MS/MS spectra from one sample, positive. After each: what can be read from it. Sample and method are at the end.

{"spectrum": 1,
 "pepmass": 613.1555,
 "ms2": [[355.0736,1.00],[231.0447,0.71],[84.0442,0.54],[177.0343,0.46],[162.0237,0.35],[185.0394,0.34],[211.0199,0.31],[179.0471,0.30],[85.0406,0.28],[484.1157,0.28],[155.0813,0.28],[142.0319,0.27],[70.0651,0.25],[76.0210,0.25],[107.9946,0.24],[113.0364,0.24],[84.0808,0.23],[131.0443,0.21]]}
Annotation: By mass alone: 155.0813 C7H11N2O2+, 84.0808 C5H10N+, 84.0442 C4H6NO+, 70.0651 C4H8N+. Often a marker: 84.0808 (lysine or pipecolate immonium), 84.0442 (glutamate or glutamine fragment), 70.0651 (proline immonium); isomers are possible. Formula: undetermined. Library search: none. RT 1.5 min.

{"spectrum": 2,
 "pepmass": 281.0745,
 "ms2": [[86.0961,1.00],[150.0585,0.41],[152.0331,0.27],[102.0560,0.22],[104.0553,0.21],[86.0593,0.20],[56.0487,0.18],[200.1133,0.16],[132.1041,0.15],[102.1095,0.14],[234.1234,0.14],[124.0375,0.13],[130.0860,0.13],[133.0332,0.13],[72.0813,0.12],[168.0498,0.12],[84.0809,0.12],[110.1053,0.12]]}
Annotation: Best ion formula, uncertain: C10H14N2NaO6+. Another ion of the same compound would help confirm this. RT 1.5 min.

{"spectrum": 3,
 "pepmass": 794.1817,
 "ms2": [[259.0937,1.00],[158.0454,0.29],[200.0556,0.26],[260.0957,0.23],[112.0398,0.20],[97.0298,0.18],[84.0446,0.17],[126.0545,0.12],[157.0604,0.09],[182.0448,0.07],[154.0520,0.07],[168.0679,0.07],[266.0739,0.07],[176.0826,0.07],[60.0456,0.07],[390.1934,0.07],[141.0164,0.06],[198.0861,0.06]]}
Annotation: By mass alone: 157.0604 C6H9N2O3+, 126.0545 C6H8NO2+, 112.0398 C5H6NO2+, 84.0446 C4H6NO+. Often a marker: 84.0446 (glutamate or glutamine fragment); isomers are possible. Formula: undetermined. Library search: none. RT 1.6 min.

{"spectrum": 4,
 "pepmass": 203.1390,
 "ms2": [[86.0963,1.00,"C5H12N+"],[185.0703,0.21],[87.0996,0.12],[69.0697,0.07,"C5H9+"],[57.0577,0.06]]}
Annotation: C9H19N2O3+; most likely C9H18N2O3 as [M+H]+. No structure assigned. Likely class: Carboxylic acids and derivatives. This scan alone may not settle the call. RT 1.6 min.

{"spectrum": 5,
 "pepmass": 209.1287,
 "ms2": [[86.0965,1.00,"C5H12N+"],[70.0649,0.89,"C4H8N+"],[87.0439,0.63,"C4H7O2+"],[125.0702,0.58,"C6H9N2O+"],[209.1289,0.52,"C11H17N2O2+ precursor"],[123.0917,0.51,"C7H11N2+"],[154.0756,0.41],[132.1013,0.28,"C6H14NO2+"],[88.0473,0.25],[84.0835,0.23],[138.9638,0.23],[107.0494,0.20,"C7H7O+"],[83.0432,0.19],[45.0349,0.19],[116.0524,0.19],[57.0694,0.18,"C4H9+"],[112.0736,0.18],[110.0715,0.17]]}
Annotation: Best ion formula, uncertain: C11H17N2O2+. RT 2.7 min.

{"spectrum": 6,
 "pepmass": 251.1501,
 "ms2": [[120.0805,1.00,"C8H10N+"],[110.0711,0.88,"C5H8N3+"],[251.1516,0.47,"C12H19N4O2+ precursor"],[86.0966,0.41,"C5H12N+"],[82.0517,0.34],[103.0544,0.30,"C8H7+"],[178.1338,0.26,"C10H16N3+"],[83.0604,0.26,"C4H7N2+"],[81.0457,0.24,"C4H5N2+"],[84.0794,0.16],[93.0456,0.15,"C5H5N2+"],[56.0504,0.13,"C3H6N+"],[70.0644,0.13,"C4H8N+"],[223.1549,0.12,"C11H19N4O+"],[234.1244,0.09,"C12H16N3O2+"],[136.0739,0.09],[111.0766,0.08],[232.0815,0.08]]}
Annotation: Tentatively Cyclo(histidyl-leucyl), CC(C)CC1NC(=O)C(Cc2cnc[nH]2)NC1=O or a related isomer (C12H18N4O2, [M+H]+). Likely class: Carboxylic acids and derivatives. RT 3.3 min.
Chance of each structure for C12H18N4O2 [M+H]+: Cyclo(histidyl-leucyl), CC(C)CC1NC(=O)C(Cc2cnc[nH]2)NC1=O 0.41 | other 0.59

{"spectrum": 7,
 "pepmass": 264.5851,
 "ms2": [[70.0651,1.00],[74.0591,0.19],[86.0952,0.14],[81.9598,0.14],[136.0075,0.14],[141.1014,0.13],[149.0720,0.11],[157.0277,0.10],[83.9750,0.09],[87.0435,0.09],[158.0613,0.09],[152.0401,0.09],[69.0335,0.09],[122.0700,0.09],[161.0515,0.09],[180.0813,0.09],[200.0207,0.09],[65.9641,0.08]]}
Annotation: Formula: undetermined. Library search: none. RT 3.4 min.

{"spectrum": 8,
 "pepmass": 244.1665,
 "ms2": [[120.0807,1.00,"C8H10N+"],[181.0997,0.50],[70.0649,0.44,"C4H8N+"],[125.0716,0.30,"C6H9N2O+"],[79.0527,0.20],[98.0627,0.18],[56.0503,0.17,"C3H6N+"],[197.1277,0.15,"C10H17N2O2+"],[83.0599,0.13,"C4H7N2+"],[146.0845,0.12,"C9H10N2+•"],[103.0542,0.11,"C8H7+"],[75.0668,0.11],[153.0674,0.11],[71.0472,0.10],[91.0571,0.09],[55.0546,0.09,"C4H7+"],[95.0494,0.09,"C6H7O+"],[127.0898,0.09]]}
Annotation: Best ion formula, uncertain: C11H22N3O3+. This scan alone may not settle the call. RT 4.2 min.

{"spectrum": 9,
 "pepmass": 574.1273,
 "ms2": [[136.0615,1.00,"C5H6N5+"],[298.0908,0.32,"C7H17N5O6P+"],[97.0282,0.26,"C5H5O2+"],[102.0531,0.07],[72.0800,0.05,"C4H10N+"],[268.1070,0.05]]}
Annotation: Best ion formula, uncertain: C19H25N7O12P+. This scan alone may not settle the call. RT 4.3 min.

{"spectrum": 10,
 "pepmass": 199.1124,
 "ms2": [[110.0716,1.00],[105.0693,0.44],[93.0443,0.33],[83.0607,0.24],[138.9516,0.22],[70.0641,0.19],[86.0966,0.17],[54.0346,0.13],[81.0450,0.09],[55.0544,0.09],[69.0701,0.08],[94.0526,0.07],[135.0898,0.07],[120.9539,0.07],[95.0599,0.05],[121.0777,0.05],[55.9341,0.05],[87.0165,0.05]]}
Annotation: By mass alone: 105.0693 C8H9+, 55.0544 C4H7+. Formula: undetermined. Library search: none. RT 4.7 min.

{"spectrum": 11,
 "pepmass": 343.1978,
 "ms2": [[70.0649,1.00,"C4H8N+"],[230.1134,0.49,"C9H16N3O4+"],[86.0962,0.17,"C5H12N+"],[110.0712,0.15,"C5H8N3+"],[213.0872,0.15,"C9H13N2O4+"],[231.1147,0.12],[72.0807,0.10,"C4H10N+"],[181.0985,0.09],[133.0627,0.09],[84.0441,0.08,"C4H6NO+"],[211.1480,0.05],[173.1270,0.05],[185.1658,0.05],[132.0803,0.04,"C9H10N+"],[152.1430,0.04,"C10H18N+"],[83.0600,0.04,"C4H7N2+"],[87.0543,0.04],[183.1486,0.04,"C10H19N2O+"]]}
Annotation: Tentatively Ile-Pro-Asn, CCC(C)C(N)C(=O)N1CCCC1C(=O)NC(CC(N)=O)C(=O)O or a related isomer (C15H26N4O5, [M+H]+). RT 5.3 min.
Chance of each structure for C15H26N4O5 [M+H]+: Leu-Pro-Asn, CC(C)CC(N)C(=O)N1CCCC1C(=O)NC(CC(N)=O)C(=O)O 0.07 | Ile-Pro-Asn, CCC(C)C(N)C(=O)N1CCCC1C(=O)NC(CC(N)=O)C(=O)O 0.04 | other 0.89

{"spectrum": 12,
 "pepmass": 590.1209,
 "ms2": [[152.0565,1.00,"C5H6N5O+"],[97.0283,0.22,"C5H5O2+"],[135.0301,0.12,"C5H3N4O+"],[112.0515,0.10],[153.0589,0.06],[227.0679,0.06],[72.0806,0.05,"C4H10N+"],[98.0321,0.04],[326.1741,0.04]]}
Annotation: C19H25N7O13P+; most likely C19H24N7O13P as [M+H]+. No structure assigned. Likely class: Purine nucleotides. RT 5.4 min.
Chance of each structure for C19H24N7O13P [M+H]+: N=c1nc(O)c2ncn(C3OC(COP(=O)(O)OC4C(O)C(CO)OC4n4ccc(O)nc4=O)C(O)C3O)c2[nH]1 0.09 | Nc1nc2c(ncn2C2OC(CO)C(OP(=O)(O)OCC3OC(n4ccc(=O)[nH]c4=O)C(O)C3O)C2O)c(=O)[nH]1 0.07 | Nc1nc2c(ncn2C2OC(COP(=O)(O)OC3C(CO)OC(n4ccc(=O)[nH]c4=O)C3O)C(O)C2O)c(=O)[nH]1 0.05 | Nc1nc2c(ncn2C2OC(COP(=O)(O)OC3CC(O)(n4ccc(=O)[nH]c4=O)OC3CO)C(O)C2O)c(=O)[nH]1 0.04 | Nc1nc2c(ncn2C2OC(CO)C(O)C2OP(=O)(O)OC2C(O)C(CO)OC2n2ccc(=O)[nH]c2=O)c(=O)[nH]1 0.03 | other 0.72

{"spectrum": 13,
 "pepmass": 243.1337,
 "ms2": [[84.0808,1.00,"C5H10N+"],[181.0983,0.81],[70.0650,0.75,"C4H8N+"],[86.0960,0.48,"C5H12N+"],[129.1021,0.37,"C6H13N2O+"],[84.0443,0.34,"C4H6NO+"],[120.0821,0.29],[56.0494,0.29,"C3H6N+"],[137.1055,0.23],[110.0698,0.20],[116.0700,0.19,"C5H10NO2+"],[71.0689,0.18],[197.1275,0.14,"C10H17N2O2+"],[141.1008,0.13],[60.0446,0.13,"C2H6NO+"],[125.1081,0.12,"C7H13N2+"],[66.0329,0.12,"C4H4N+"],[179.9911,0.11]]}
Annotation: Best ion formula, uncertain: C11H19N2O4+. RT 5.5 min.

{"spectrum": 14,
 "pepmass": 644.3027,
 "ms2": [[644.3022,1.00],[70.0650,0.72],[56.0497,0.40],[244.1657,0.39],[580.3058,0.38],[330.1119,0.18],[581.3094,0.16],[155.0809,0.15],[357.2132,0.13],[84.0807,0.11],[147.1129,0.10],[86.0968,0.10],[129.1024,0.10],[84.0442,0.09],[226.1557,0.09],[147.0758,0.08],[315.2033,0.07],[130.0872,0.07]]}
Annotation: By mass alone: 147.1129 C6H15N2O2+, 147.0758 C5H11N2O3+, 129.1024 C6H13N2O+, 86.0968 C5H12N+, 84.0807 C5H10N+, 84.0442 C4H6NO+, 70.0650 C4H8N+, 56.0497 C3H6N+. Often a marker: 84.0807 (lysine or pipecolate immonium), 70.0650 (proline immonium); isomers are possible. Formula: undetermined. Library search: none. RT 5.9 min.

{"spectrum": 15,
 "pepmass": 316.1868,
 "ms2": [[70.0650,1.00,"C4H8N+"],[203.1026,0.95,"C8H15N2O4+"],[130.0643,0.47,"C9H8N+"],[86.0967,0.40,"C5H12N+"],[84.0809,0.16,"C5H10N+"],[72.0803,0.15,"C4H10N+"],[129.1008,0.15],[84.0446,0.13,"C4H6NO+"],[204.1060,0.09],[169.0974,0.09,"C8H13N2O2+"],[167.0818,0.09,"C8H11N2O2+"],[173.1295,0.09],[71.0712,0.08],[157.1345,0.06,"C8H17N2O+"],[186.1237,0.06,"C8H16N3O2+"],[74.0599,0.06,"C3H8NO+"],[211.1440,0.06,"C11H19N2O2+"],[171.1126,0.06,"C8H15N2O2+"]]}
Annotation: Tentatively Ile-Pro-Ser, CCC(C)C(N)C(=O)N1CCCC1C(=O)NC(CO)C(=O)O or a related isomer (C14H25N3O5, [M+H]+). Likely class: Polypeptides. RT 5.9 min.

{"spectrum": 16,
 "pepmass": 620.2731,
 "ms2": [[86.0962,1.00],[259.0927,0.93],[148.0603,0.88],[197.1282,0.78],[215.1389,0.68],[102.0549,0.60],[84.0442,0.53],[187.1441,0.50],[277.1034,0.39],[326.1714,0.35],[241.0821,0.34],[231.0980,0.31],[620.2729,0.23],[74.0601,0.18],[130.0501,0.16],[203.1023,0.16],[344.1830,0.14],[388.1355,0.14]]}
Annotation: By mass alone: 148.0603 C5H10NO4+, 130.0501 C5H8NO3+, 102.0549 C4H8NO2+, 86.0962 C5H12N+, 84.0442 C4H6NO+, 74.0601 C3H8NO+. Often a marker: 86.0962 (leucine or isoleucine immonium), 84.0442 (glutamate or glutamine fragment); isomers are possible. Formula: undetermined. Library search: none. RT 5.9 min.

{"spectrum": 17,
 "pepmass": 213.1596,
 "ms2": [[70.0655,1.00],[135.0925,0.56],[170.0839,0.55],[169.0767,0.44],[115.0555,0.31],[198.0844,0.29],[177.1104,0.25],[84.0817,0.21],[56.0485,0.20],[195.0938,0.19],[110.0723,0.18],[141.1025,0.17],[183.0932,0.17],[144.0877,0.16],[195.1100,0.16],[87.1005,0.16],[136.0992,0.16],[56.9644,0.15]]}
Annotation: Best ion formula, uncertain: C11H21N2O2+. RT 6.0 min.

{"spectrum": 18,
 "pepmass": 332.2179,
 "ms2": [[86.0964,1.00,"C5H12N+"],[72.0807,0.27,"C4H10N+"],[185.1651,0.25,"C10H21N2O+"],[219.1328,0.06],[84.0440,0.06,"C4H6NO+"],[69.0694,0.05,"C5H9+"],[55.0545,0.05,"C4H7+"],[110.0708,0.05,"C5H8N3+"],[87.1001,0.05],[120.0648,0.04,"C4H10NO3+"],[70.0653,0.04,"C4H8N+"]]}
Annotation: C15H30N3O5+; most likely C15H29N3O5 as [M+H]+. No structure assigned. Likely class: Polypeptides. RT 6.0 min.
Chance of each structure for C15H29N3O5 [M+H]+: Ile-Ile-Ser, CCC(C)C(N)C(=O)NC(C(=O)NC(CO)C(=O)O)C(C)CC 0.09 | Ile-Leu-Ser, CCC(C)C(N)C(=O)NC(CC(C)C)C(=O)NC(CO)C(=O)O 0.08 | Leu-Ile-Ser, CCC(C)C(NC(=O)C(N)CC(C)C)C(=O)NC(CO)C(=O)O 0.07 | Leu-Leu-Ser, CC(C)CC(N)C(=O)NC(CC(C)C)C(=O)NC(CO)C(=O)O 0.05 | other 0.71

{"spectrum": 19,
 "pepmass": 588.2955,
 "ms2": [[187.1079,1.00,"C8H15N2O3+"],[303.1301,0.73,"C11H19N4O6+"],[285.1195,0.71,"C11H17N4O5+"],[70.0649,0.56,"C4H8N+"],[115.0503,0.51,"C4H7N2O2+"],[60.0444,0.31,"C2H6NO+"],[157.0609,0.29,"C6H9N2O3+"],[202.0835,0.19,"C8H8N7+"],[384.1891,0.18,"C18H28N2O7+•"],[72.0804,0.17,"C4H10N+"],[87.0551,0.14,"C3H7N2O+"],[74.0601,0.12,"C3H8NO+"],[259.1058,0.09],[185.0560,0.09],[188.1116,0.08],[153.0659,0.08,"C7H9N2O2+"],[174.0863,0.07],[198.0867,0.07,"C8H12N3O3+"]]}
Annotation: Best ion formula, uncertain: C24H42N7O10+. RT 6.1 min.

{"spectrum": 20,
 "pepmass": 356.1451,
 "ms2": [[116.0708,1.00,"C5H10NO2+"],[70.0651,0.85,"C4H8N+"],[84.0444,0.82,"C4H6NO+"],[86.0960,0.42,"C5H12N+"],[195.0763,0.15,"C9H11N2O3+"],[244.1302,0.15],[213.0873,0.12,"C9H13N2O4+"],[131.1183,0.12,"C6H15N2O+"],[167.0821,0.10,"C8H11N2O2+"],[227.1037,0.10],[84.0807,0.09,"C5H10N+"],[102.0545,0.09,"C4H8NO2+"],[72.0805,0.08,"C4H10N+"],[209.0933,0.07],[56.0491,0.07,"C3H6N+"],[110.0717,0.07,"C5H8N3+"],[208.1078,0.06,"C10H14N3O2+"],[71.0687,0.06]]}
Annotation: C15H22N3O7+; most likely C15H21N3O7 as [M+H]+. No structure assigned. RT 6.1 min.
Chance of each structure: Glu-Glu-Pro, NC(CCC(=O)O)C(=O)NC(CCC(=O)O)C(=O)N1CCCC1C(=O)O as [M+H-H2O]+ 0.13 | O=C(O)CCC(NC(=O)C1CCC(=O)N1)C(=O)N1CCCC1C(=O)O as [M+H]+ (in silico) 0.07 | other 0.80

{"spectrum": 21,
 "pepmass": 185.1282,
 "ms2": [[110.0722,1.00],[86.0963,0.39,"C5H12N+"],[72.0809,0.30,"C4H10N+"],[56.0489,0.13,"C3H6N+"],[51.0232,0.13,"C4H3+"],[122.8969,0.12],[55.0527,0.12],[57.0569,0.12],[82.0521,0.11],[111.0740,0.11],[87.0984,0.10],[83.0590,0.09],[103.0567,0.09],[163.1167,0.09],[70.0665,0.08],[166.0607,0.08],[129.0564,0.07],[100.0211,0.06]]}
Annotation: Best ion formula, uncertain: C9H17N2O2+. RT 6.4 min.

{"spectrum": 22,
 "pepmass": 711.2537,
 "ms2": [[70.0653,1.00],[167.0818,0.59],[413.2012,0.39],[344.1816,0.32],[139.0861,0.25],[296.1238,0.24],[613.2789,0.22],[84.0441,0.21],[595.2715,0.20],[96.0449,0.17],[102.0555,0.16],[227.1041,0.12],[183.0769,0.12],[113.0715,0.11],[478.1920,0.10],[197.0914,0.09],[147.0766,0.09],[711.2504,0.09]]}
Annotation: By mass alone: 167.0818 C8H11N2O2+, 147.0766 C5H11N2O3+, 139.0861 C7H11N2O+, 84.0441 C4H6NO+, 70.0653 C4H8N+. Often a marker: 84.0441 (glutamate or glutamine fragment), 70.0653 (proline immonium); isomers are possible. Formula: undetermined. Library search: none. RT 6.5 min.

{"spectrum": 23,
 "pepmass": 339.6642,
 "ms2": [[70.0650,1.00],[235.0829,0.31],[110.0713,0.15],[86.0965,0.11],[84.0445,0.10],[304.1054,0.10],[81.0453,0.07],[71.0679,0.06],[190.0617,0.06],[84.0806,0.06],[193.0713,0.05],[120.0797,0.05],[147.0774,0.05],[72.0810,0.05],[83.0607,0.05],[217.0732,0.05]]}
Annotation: By mass alone: 110.0713 C5H8N3+, 86.0965 C5H12N+, 84.0806 C5H10N+, 84.0445 C4H6NO+, 70.0650 C4H8N+. Often a marker: 110.0713 (histidine immonium), 70.0650 (proline immonium); isomers are possible. Formula: undetermined. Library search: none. RT 6.5 min.

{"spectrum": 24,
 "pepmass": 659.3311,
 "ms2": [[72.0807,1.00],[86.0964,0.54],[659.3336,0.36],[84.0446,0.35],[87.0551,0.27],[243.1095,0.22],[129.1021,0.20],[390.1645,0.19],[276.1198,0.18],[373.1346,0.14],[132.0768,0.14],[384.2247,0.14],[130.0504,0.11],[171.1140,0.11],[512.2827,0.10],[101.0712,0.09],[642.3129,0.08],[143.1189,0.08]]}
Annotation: By mass alone: 130.0504 C5H8NO3+, 129.1021 C6H13N2O+, 101.0712 C4H9N2O+, 87.0551 C3H7N2O+, 86.0964 C5H12N+, 84.0446 C4H6NO+, 72.0807 C4H10N+. Often a marker: 84.0446 (glutamate or glutamine fragment); isomers are possible. Candidate ion formulas, none certain: C30H51N4O10S+ (score 0.14, explains 89%). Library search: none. RT 6.5 min.

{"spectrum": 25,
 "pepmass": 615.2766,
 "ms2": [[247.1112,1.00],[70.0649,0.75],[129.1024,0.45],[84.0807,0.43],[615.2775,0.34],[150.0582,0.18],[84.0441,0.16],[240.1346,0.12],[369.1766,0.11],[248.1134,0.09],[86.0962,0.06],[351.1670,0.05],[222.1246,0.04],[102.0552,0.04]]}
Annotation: By mass alone: 129.1024 C6H13N2O+, 86.0962 C5H12N+, 84.0807 C5H10N+, 84.0441 C4H6NO+, 70.0649 C4H8N+. Often a marker: 84.0807 (lysine or pipecolate immonium), 84.0441 (glutamate or glutamine fragment), 70.0649 (proline immonium); isomers are possible. Formula: undetermined. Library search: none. RT 6.6 min.

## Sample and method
Species: Pseudomonas aeruginosa
Acquired on: timsTOF Pro
Study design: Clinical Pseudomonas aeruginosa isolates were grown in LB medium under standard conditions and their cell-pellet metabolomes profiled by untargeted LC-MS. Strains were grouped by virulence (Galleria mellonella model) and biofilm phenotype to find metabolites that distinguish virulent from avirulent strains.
Material: bacterial cell pellet
Method: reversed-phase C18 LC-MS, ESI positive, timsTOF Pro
Strain: isolate CH4681
Medium: LB medium
Extract: methanol
Time: grown to OD600 about 2
Data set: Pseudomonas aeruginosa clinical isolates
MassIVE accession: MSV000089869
